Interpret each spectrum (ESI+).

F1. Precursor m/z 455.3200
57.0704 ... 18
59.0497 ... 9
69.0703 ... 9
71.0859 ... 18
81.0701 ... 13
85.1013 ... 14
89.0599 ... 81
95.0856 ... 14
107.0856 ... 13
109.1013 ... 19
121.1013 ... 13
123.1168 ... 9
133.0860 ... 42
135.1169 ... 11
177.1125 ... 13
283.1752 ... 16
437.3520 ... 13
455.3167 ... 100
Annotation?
Small ions: 135.1169 C10H15+, 123.1168 C9H15+, 121.1013 C9H13+, 109.1013 C8H13+, 107.0856 C8H11+, 95.0856 C7H11+, 89.0599 C4H9O2+, 85.1013 C6H13+, 81.0701 C6H9+, 71.0859 C5H11+, 69.0703 C5H9+, 59.0497 C3H7O+, 57.0704 C4H9+. Ranked ion formulas (unconfirmed): C22H47O9+ 0.09. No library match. RT 5.4 min.

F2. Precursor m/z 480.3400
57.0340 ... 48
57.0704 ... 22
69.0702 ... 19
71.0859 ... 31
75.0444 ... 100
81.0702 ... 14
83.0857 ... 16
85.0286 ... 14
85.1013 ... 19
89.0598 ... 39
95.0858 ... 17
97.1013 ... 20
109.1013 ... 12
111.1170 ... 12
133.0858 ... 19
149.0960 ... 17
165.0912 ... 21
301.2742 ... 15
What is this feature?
Small ions: 111.1170 C8H15+, 109.1013 C8H13+, 97.1013 C7H13+, 95.0858 C7H11+, 89.0598 C4H9O2+, 85.1013 C6H13+, 85.0286 C4H5O2+, 83.0857 C6H11+, 81.0702 C6H9+, 75.0444 C3H7O2+, 71.0859 C5H11+, 69.0702 C5H9+, 57.0704 C4H9+, 57.0340 C3H5O+. No formula scored well. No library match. RT 5.3 min.

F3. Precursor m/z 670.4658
109.1013 ... 3
147.1171 ... 3
149.0963 ... 100 C10H13O+
150.0998 ... 10
159.1168 ... 3
173.1326 ... 3
245.1535 ... 11 C16H21O2+
261.1489 ... 4
263.1642 ... 27 C16H23O3+
264.1680 ... 3
301.2168 ... 4
317.2104 ... 4
337.1772 ... 3
343.2221 ... 7
355.1893 ... 2
355.2631 ... 7 C24H35O2+
356.2675 ... 3
373.2735 ... 6 C24H37O3+
Best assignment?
Tentative composition C40H64NO7+. (p = 0.50). RT 5.5 min.

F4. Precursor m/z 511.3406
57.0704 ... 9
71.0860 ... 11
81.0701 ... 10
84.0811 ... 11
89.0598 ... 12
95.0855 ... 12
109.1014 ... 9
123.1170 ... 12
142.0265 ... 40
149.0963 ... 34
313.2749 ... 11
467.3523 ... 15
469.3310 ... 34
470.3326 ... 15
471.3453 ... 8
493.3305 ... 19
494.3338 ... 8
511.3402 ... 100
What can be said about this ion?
Losses from the precursor: H2O to 493.3305, C2H2O to 469.3310, CO2 to 467.3523. Small ions: 123.1170 C9H15+, 109.1014 C8H13+, 95.0855 C7H11+, 89.0598 C4H9O2+, 84.0811 C5H10N+, 81.0701 C6H9+, 71.0860 C5H11+, 57.0704 C4H9+. No formula scored well. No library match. RT 5.4 min.

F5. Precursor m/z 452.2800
59.0496 ... 13 C3H7O+
69.0703 ... 10 C5H9+
74.0062 ... 24 C2H4NS+
81.0701 ... 29 C6H9+
93.0699 ... 13 C7H9+
95.0856 ... 25 C7H11+
107.0857 ... 18 C8H11+
109.1013 ... 23 C8H13+
120.0115 ... 18 C3H6NO2S+
121.1013 ... 20 C9H13+
123.1170 ... 12 C9H15+
135.1168 ... 13 C10H15+
138.0219 ... 14 C3H8NO3S+
149.1327 ... 12 C11H17+
162.0221 ... 100 C5H8NO3S+
165.0912 ... 22 C10H13O2+
280.2997 ... 11 C19H38N+
399.3259 ... 17
Identity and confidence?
Likely formula C25H41NO4S ([M+H]+, ion C25H42NO4S+). (p = 0.70). RT 5.3 min.
Structure candidates for C25H41NO4S [M+H]+, most likely first: CC(=O)NC(CS(=O)CC=C(C)CCC=C(C)CCC=C(C)CCC=C(C)C)C(=O)O 52%; other 48%

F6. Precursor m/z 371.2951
81.0701 ... 28 C6H9+
95.0856 ... 28 C7H11+
107.0856 ... 22 C8H11+
109.1013 ... 25 C8H13+
115.0754 ... 14 C6H11O2+
119.0856 ... 15 C9H11+
121.1013 ... 23 C9H13+
133.1013 ... 16 C10H13+
135.1168 ... 28 C10H15+
147.1169 ... 21 C11H15+
149.1327 ... 22 C11H17+
161.1326 ... 24 C12H17+
175.1484 ... 16 C13H19+
215.1797 ... 23 C16H23+
235.1694 ... 14 C15H23O2+
261.1847 ... 15 C17H25O2+
339.2682 ... 16 C24H35O+ loss of CH4O
371.2954 ... 100 precursor
What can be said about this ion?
Likely Methyl Deoxycholate, COC(=O)CCC(C)C1CCC2C3CCC4CC(O)CCC4(C)C3CC(O)C12C or a close isomer (C25H42O4, [M+H-2H2O]+). Class: Steroids and steroid derivatives. (p = 0.84). RT 5.4 min.
Structure candidates, most likely first: Methyl Deoxycholate, COC(=O)CCC(C)C1CCC2C3CCC4CC(O)CCC4(C)C3CC(O)C12C as [M+H-2H2O]+ 48%; COC(=O)CCC(C)C1CCC2C3C(O)CC4CC(O)CCC4(C)C3CCC12C as [M+H-2H2O]+ 6%; COC(=O)CCC(C)C1CCC2C3CCC4C=CCCC4(C)C3CC(O)C12C as [M+H-H2O]+ 5%; COC(=O)CCC(C)C1CCC2C3CCC4CC(O)CCC4(C)C3C(O)CC12C as [M+H-2H2O]+ 5%; CC(CCC(=O)O)C1(C)CCC2C3C(O)CC4CC(O)CCC4(C)C3CCC21C as [M+H-2H2O]+ 3%; other 33%

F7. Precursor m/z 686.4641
81.0700 ... 4
149.0963 ... 100 C10H13O+
150.0997 ... 9
159.1173 ... 4
165.0911 ... 21 C10H13O2+
227.1441 ... 5 C16H19O+
243.1382 ... 3
245.1536 ... 43 C16H21O2+
246.1573 ... 6
261.1485 ... 22 C16H21O3+
262.1525 ... 4
263.1640 ... 25 C16H23O3+
264.1673 ... 5
279.1590 ... 5 C16H23O4+
353.2480 ... 18 C24H33O2+
354.2521 ... 4
371.2579 ... 6 C24H35O3+
389.2679 ... 6 C24H37O4+
Identity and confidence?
Tentative composition C40H64NO8+. (p = 0.71). RT 5.3 min.

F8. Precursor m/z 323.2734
57.0704 ... 35 C4H9+
71.0859 ... 31 C5H11+
81.0701 ... 25 C6H9+
83.0857 ... 16 C6H11+
85.1014 ... 27 C6H13+
89.0598 ... 72
95.0856 ... 26 C7H11+
97.1013 ... 15 C7H13+
107.0855 ... 19 C8H11+
109.1013 ... 22 C8H13+
121.1013 ... 21 C9H13+
135.1169 ... 27 C10H15+
149.1327 ... 17 C11H17+
151.0967 ... 58
187.1482 ... 18 C14H19+
213.1642 ... 28 C16H21+
247.2422 ... 15 C18H31+ loss of C6H4
323.2734 ... 100 precursor
Identity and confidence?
Tentative composition C24H35+. Another ion of the same compound would help confirm this. (p = 0.72). RT 5.4 min.

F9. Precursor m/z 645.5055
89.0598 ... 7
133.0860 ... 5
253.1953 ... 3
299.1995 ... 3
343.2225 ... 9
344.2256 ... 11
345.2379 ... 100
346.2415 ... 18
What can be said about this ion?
Small ions: 89.0598 C4H9O2+. Ranked ion formulas (unconfirmed): C35H69N2O8+ 0.35. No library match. RT 5.4 min.

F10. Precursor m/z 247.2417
67.0546 ... 10 C5H7+
69.0703 ... 8 C5H9+
79.0546 ... 6 C6H7+
81.0701 ... 21 C6H9+
83.0857 ... 7 C6H11+
93.0700 ... 18 C7H9+
95.0856 ... 25 C7H11+
107.0856 ... 19 C8H11+
109.1013 ... 17 C8H13+
121.1013 ... 32 C9H13+
123.1169 ... 8 C9H15+
124.0870 ... 100
135.1169 ... 31 C10H15+
149.1326 ... 24 C11H17+ loss of C7H14
163.1483 ... 16 C12H19+ loss of C6H12
177.1639 ... 10 C13H21+ loss of C5H10
191.1796 ... 8 C14H23+ loss of C4H8
247.2421 ... 74 precursor
Identity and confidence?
Ion formula C18H31+; adduct and structure open. (p = 1.00). RT 5.4 min.
Structure candidates, most likely first: octadeca-7,9,12-trien-6-ol, CCCCCC=CCC=CC=CC(O)CCCCC as [M+H-H2O]+ 16%; octadeca-9,12,15-trien-8-ol, CCC=CCC=CCC=CC(O)CCCCCCC as [M+H-H2O]+ 8%; octadeca-3,6,9,12-tetraene, CCC=CCC=CCC=CCC=CCCCCC as [M+H]+ 6%; other 70%

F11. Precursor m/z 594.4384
57.0704 ... 54 C4H9+
81.0702 ... 10 C6H9+
99.1169 ... 30 C7H15+
109.1013 ... 10 C8H13+
127.1118 ... 14 C8H15O+
147.1166 ... 9 C11H15+
159.1171 ... 22 C12H15+
161.1325 ... 12 C12H17+
169.1224 ... 7 C10H17O2+
171.1168 ... 8 C13H15+
180.1021 ... 23 C10H14NO2+
187.1330 ... 56 C10H19O3+
300.1415 ... 9
301.1450 ... 8 C18H21O4+
337.2527 ... 16
355.2637 ... 100
356.2670 ... 26
373.2738 ... 30 C24H37O3+
Annotation?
Tentative composition C34H60NO7+. (p = 0.52). RT 5.4 min.

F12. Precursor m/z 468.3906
57.0704 ... 25 C4H9+
69.0703 ... 10 C5H9+
71.0859 ... 27 C5H11+
83.0857 ... 9 C6H11+
85.1014 ... 17 C6H13+
89.0599 ... 100
97.1012 ... 11 C7H13+
98.9843 ... 35
109.1012 ... 7 C8H13+
133.0860 ... 50
155.0105 ... 90
173.0210 ... 11
177.1125 ... 13
198.9649 ... 10
229.0468 ... 12
283.1750 ... 17 C12H27O7+
355.0801 ... 7
451.3692 ... 11
What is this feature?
Likely formula C24H50O7 ([M+NH4]+, ion C24H54NO7+). Class: Organooxygen compounds. (p = 0.81). RT 5.5 min.
Structure candidates for C24H50O7 [M+NH4]+, most likely first: Hexaethylene glycol monododecyl ether, CCCCCCCCCCCCOCCOCCOCCOCCOCCOCCO 16%; CCCCCCCC(CCCC)OCCOCCOCCOCCOCCOCCO 6%; CCCCCCCCCCC(C)OCCOCCOCCOCCOCCOCCO (in silico) 5%; other 73%

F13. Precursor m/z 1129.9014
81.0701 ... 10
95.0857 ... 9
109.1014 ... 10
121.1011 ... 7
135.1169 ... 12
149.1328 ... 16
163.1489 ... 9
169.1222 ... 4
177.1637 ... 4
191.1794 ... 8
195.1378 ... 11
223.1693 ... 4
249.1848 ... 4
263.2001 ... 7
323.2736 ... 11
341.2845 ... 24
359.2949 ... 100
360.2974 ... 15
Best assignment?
Small ions: 163.1489 C12H19+, 149.1328 C11H17+, 135.1169 C10H15+, 121.1011 C9H13+, 109.1014 C8H13+, 95.0857 C7H11+, 81.0701 C6H9+. No formula scored well. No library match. RT 5.4 min.

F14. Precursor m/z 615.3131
87.0442 ... 4
89.0599 ... 9
133.0856 ... 4
148.0734 ... 25 C7H11NNaO+
184.0735 ... 4 C10H11NNaO+
202.0839 ... 100
203.0875 ... 10
227.2008 ... 41 C14H27O2+
228.2037 ... 7
311.1360 ... 12
315.1672 ... 85
316.1707 ... 13
319.2243 ... 42
320.2271 ... 7
327.1679 ... 28
328.1717 ... 5
355.2637 ... 8
615.3071 ... 4
Which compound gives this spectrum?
Likely formula C33H44N4O6 ([M+Na]+, ion C33H44N4NaO6+). (p = 0.73). RT 5.3 min.
Structure candidates for C33H44N4O6 [M+Na]+, most likely first: Urobilinogen, CCC1=C(C)C(Cc2[nH]c(Cc3[nH]c(CC4NC(=O)C(C)=C4CC)c(C)c3CCC(=O)O)c(CCC(=O)O)c2C)NC1=O 30%; other 70%

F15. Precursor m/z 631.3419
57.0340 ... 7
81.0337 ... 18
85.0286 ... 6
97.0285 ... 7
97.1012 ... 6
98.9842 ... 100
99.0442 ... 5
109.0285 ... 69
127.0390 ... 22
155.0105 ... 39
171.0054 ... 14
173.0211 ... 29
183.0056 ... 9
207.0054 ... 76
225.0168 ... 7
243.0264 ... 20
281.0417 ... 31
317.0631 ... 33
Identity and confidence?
Small ions: 97.1012 C7H13+, 85.0286 C4H5O2+, 57.0340 C3H5O+. Ranked ion formulas (unconfirmed): C28H56O13P+ 0.15. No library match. RT 5.4 min.

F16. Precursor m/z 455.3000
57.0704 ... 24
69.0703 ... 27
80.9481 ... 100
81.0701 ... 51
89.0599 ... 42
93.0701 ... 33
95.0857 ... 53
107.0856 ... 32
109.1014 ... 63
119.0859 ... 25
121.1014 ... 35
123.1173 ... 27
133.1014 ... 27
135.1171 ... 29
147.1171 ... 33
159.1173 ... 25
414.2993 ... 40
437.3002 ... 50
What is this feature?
Small ions: 159.1173 C12H15+, 147.1171 C11H15+, 135.1171 C10H15+, 133.1014 C10H13+, 123.1173 C9H15+, 121.1014 C9H13+, 119.0859 C9H11+, 109.1014 C8H13+, 107.0856 C8H11+, 95.0857 C7H11+, 93.0701 C7H9+, 89.0599 C4H9O2+, 81.0701 C6H9+, 69.0703 C5H9+, 57.0704 C4H9+. No formula scored well. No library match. RT 5.4 min.

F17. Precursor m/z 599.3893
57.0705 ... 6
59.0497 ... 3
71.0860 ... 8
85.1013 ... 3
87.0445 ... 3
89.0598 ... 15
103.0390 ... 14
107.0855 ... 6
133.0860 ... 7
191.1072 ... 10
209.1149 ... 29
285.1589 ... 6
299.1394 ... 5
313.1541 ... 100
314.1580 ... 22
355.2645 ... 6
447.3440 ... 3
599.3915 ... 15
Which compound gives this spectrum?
Ion formula C34H56NaO7+; adduct and structure open. A better scan would help confirm this. RT 5.3 min.

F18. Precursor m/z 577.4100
57.0704 ... 58 C4H9+
81.0702 ... 24 C6H9+
95.0857 ... 19 C7H11+
99.1168 ... 30 C7H15+
101.0711 ... 24
123.1170 ... 25 C9H15+
127.1117 ... 23 C8H15O+
135.1167 ... 20 C10H15+
141.1275 ... 21 C9H17O+
147.1168 ... 21 C11H15+
159.1171 ... 29 C12H15+
161.1324 ... 20 C12H17+
169.1222 ... 44 C10H17O2+
187.1331 ... 61 C10H19O3+
337.2540 ... 22
355.2638 ... 100 C24H35O2+
356.2673 ... 23
357.2787 ... 45 C24H37O2+
Annotation?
Tentative composition C34H57O7+. (p = 0.56). RT 5.4 min.

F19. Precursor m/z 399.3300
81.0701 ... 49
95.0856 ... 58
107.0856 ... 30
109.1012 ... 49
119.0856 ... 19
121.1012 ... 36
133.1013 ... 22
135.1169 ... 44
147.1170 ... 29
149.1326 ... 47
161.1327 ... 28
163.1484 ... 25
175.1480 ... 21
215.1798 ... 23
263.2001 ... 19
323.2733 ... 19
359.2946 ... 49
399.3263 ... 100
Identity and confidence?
Small ions: 163.1484 C12H19+, 161.1327 C12H17+, 149.1326 C11H17+, 147.1170 C11H15+, 135.1169 C10H15+, 133.1013 C10H13+, 121.1012 C9H13+, 119.0856 C9H11+, 109.1012 C8H13+, 107.0856 C8H11+, 95.0856 C7H11+, 81.0701 C6H9+. No formula scored well. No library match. RT 5.4 min.

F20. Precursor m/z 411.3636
57.0704 ... 12 C4H9+
69.0702 ... 6 C5H9+
71.0859 ... 11 C5H11+
81.0701 ... 10 C6H9+
83.0858 ... 4 C6H11+
85.1013 ... 8 C6H13+
89.0598 ... 51
95.0856 ... 10 C7H11+
107.0856 ... 4
109.1013 ... 8 C8H13+
121.1012 ... 5 C9H13+
123.1170 ... 4
133.0859 ... 29
135.1168 ... 4 C10H15+
149.0963 ... 100 C10H13O+
150.0995 ... 11
239.1489 ... 18
393.3200 ... 8
What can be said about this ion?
Tentative composition C29H47O+. A better scan would help confirm this. (p = 0.84). RT 5.4 min.
Structure candidates, most likely first: CC(C)=CCCC(C)CCCC(C)=CCCC1(C)CCc2cc(C)c(C)c(C)c2O1 as [M+H]+ 6%; CC(C)=CCCC(C)CCCC(C)CCCC1(C)CCc2c(C)c(O)c(C)c(C)c2O1 as [M+H-H2O]+ 4%; other 90%

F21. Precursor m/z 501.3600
57.0705 ... 7 C4H9+
71.0859 ... 15 C5H11+
81.0699 ... 4 C6H9+
85.1014 ... 9 C6H13+
89.0598 ... 28
93.0700 ... 4 C7H9+
95.0858 ... 4 C7H11+
109.1014 ... 4 C8H13+
119.0858 ... 4 C9H11+
121.0649 ... 11 C8H9O+
133.0859 ... 17
165.0912 ... 8 C10H13O2+
187.1120 ... 4 C13H15O+
247.2061 ... 7 C17H27O+
291.2318 ... 8 C19H31O2+
359.2074 ... 12
485.3475 ... 6
501.3601 ... 100 precursor
What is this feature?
Tentative composition C31H49O5+. A better scan would help confirm this. (p = 0.68). RT 5.4 min.

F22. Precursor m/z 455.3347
57.0704 ... 3 C4H9+
69.0703 ... 3 C5H9+
81.0702 ... 7 C6H9+
93.0701 ... 4 C7H9+
95.0857 ... 7 C7H11+
107.0857 ... 6 C8H11+
109.1013 ... 8 C8H13+
115.0367 ... 34 C3H8NaO3+
119.0856 ... 4 C9H11+
121.1013 ... 5 C9H13+
123.1168 ... 4 C9H15+
133.1012 ... 4 C10H13+
135.1169 ... 3 C10H15+
159.1168 ... 3 C12H15+
161.1329 ... 3 C12H17+
303.1921 ... 4
437.2998 ... 8
455.3340 ... 100 precursor
Identity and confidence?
Likely formula C24H48O6 ([M+Na]+, ion C24H48NaO6+). A better scan would help confirm this. (p = 0.91). RT 5.5 min.

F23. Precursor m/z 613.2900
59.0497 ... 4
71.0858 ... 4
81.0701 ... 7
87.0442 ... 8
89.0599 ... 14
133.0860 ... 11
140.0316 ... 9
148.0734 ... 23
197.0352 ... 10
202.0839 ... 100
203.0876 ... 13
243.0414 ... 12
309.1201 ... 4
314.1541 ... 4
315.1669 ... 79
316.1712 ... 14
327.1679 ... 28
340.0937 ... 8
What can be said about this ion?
Small ions: 89.0599 C4H9O2+, 87.0442 C4H7O2+, 81.0701 C6H9+. No formula scored well. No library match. RT 5.4 min.

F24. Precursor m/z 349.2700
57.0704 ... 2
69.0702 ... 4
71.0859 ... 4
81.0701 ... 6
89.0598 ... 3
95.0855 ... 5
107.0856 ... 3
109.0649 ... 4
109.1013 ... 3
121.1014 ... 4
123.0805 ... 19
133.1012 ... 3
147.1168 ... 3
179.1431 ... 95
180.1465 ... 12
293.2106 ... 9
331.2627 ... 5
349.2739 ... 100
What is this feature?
Small ions: 95.0855 C7H11+, 81.0701 C6H9+. Ranked ion formulas (unconfirmed): C17H37N2O5+ 0.14. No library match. RT 5.4 min.

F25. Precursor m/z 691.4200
57.0704 ... 5 C4H9+
59.0497 ... 5 C3H7O+
71.0860 ... 6 C5H11+
81.0701 ... 5 C6H9+
89.0598 ... 17
133.0854 ... 7
133.1011 ... 4 C10H13+
180.1023 ... 4
200.9654 ... 4
242.2841 ... 15
263.1996 ... 5
301.1406 ... 100 C16H22NaO4+
302.1437 ... 15
355.2637 ... 4
357.2053 ... 7
375.2155 ... 4
646.2567 ... 4
691.4128 ... 50 precursor
What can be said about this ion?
Tentative composition C40H60NaO8+. A better scan would help confirm this. (p = 0.66). RT 5.3 min.

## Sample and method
Organism or sample type: Rattus norvegicus
Acquired on: Q Exactive
Preparation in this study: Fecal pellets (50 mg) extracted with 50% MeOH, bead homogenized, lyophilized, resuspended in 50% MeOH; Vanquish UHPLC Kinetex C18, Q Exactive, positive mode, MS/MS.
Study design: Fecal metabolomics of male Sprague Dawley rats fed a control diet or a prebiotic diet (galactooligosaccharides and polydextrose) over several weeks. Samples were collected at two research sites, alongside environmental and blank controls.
Material: feces
Title: ONR RatStudy
